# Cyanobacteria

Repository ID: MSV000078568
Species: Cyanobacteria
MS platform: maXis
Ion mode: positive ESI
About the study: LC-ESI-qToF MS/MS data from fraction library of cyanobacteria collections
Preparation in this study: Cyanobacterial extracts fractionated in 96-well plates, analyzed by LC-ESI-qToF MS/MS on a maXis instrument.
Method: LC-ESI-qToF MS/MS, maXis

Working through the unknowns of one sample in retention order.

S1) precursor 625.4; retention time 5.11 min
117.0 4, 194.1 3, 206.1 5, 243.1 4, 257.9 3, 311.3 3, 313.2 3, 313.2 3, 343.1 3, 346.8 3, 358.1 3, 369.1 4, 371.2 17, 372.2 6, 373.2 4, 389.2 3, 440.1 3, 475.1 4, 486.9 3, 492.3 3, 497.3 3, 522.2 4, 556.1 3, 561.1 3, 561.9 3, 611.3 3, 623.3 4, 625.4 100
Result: Tentative composition C32H58NaO10+. This ion alone may not settle the call.

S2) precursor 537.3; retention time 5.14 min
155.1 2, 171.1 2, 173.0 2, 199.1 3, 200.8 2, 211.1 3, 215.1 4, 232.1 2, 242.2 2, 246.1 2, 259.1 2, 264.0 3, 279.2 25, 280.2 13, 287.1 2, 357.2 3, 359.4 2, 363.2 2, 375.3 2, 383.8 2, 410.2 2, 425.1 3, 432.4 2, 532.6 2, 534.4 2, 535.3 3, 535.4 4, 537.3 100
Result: C28H50NaO8+; most likely C28H50O8 as [M+Na]+. No structure assigned. Estimated probability 0.75.
Candidates for C28H50O8 [M+Na]+, with the chance of each: CC(C)(C)CC(C)(C)c1ccc(OCCOCCOCCOCCOCCOCCOCCO)cc1 38%; CCCCCC(C)(C)c1ccc(OCCOCCOCCOCCOCCOCCOCCO)cc1 3%; something else 59%

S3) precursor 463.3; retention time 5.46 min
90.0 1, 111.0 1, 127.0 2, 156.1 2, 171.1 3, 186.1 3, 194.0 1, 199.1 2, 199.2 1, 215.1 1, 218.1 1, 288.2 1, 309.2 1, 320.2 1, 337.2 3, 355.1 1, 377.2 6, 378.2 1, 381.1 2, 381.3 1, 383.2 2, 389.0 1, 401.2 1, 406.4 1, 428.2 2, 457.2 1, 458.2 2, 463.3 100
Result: Tentative composition C27H43O6+.

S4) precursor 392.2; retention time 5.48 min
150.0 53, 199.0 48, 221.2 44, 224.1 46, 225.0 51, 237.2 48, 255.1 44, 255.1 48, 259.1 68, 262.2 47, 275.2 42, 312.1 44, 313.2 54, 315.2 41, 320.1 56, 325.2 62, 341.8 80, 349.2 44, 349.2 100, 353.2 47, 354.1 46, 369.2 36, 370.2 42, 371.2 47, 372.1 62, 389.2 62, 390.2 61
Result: Tentative composition C23H35ClNO2+. This ion alone may not settle the call.

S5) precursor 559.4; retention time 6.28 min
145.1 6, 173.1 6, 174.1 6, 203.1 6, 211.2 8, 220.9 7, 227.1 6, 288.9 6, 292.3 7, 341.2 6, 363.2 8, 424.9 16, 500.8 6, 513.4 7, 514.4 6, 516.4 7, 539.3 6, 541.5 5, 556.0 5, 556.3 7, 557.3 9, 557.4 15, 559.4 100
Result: Ion formula C30H55O9+; adduct and structure open. This scan alone may not settle the call.

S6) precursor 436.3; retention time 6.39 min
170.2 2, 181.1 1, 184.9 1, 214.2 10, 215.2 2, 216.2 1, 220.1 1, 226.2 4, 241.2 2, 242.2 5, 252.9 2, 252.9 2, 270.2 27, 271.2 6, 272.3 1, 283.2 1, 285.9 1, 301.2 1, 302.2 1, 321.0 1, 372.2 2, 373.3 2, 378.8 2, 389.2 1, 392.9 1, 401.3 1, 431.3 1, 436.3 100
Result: Tentative composition C24H47NNaO4+. This ion alone may not settle the call. Estimated probability 0.76.

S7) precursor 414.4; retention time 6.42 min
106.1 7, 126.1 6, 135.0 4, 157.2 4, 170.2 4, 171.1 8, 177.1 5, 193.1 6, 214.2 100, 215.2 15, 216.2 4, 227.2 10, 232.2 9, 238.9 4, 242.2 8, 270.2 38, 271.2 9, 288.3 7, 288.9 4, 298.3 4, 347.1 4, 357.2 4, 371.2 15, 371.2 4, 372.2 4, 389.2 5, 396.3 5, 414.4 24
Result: Tentative composition C24H48NO4+. Estimated probability 0.79.

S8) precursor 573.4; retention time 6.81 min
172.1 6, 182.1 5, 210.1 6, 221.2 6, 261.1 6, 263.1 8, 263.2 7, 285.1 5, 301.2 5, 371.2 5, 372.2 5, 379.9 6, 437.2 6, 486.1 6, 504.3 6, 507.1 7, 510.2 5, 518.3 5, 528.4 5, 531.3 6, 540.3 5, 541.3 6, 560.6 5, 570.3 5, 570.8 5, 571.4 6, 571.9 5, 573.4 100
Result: Tentative composition C32H61O8+. This ion alone may not settle the call.
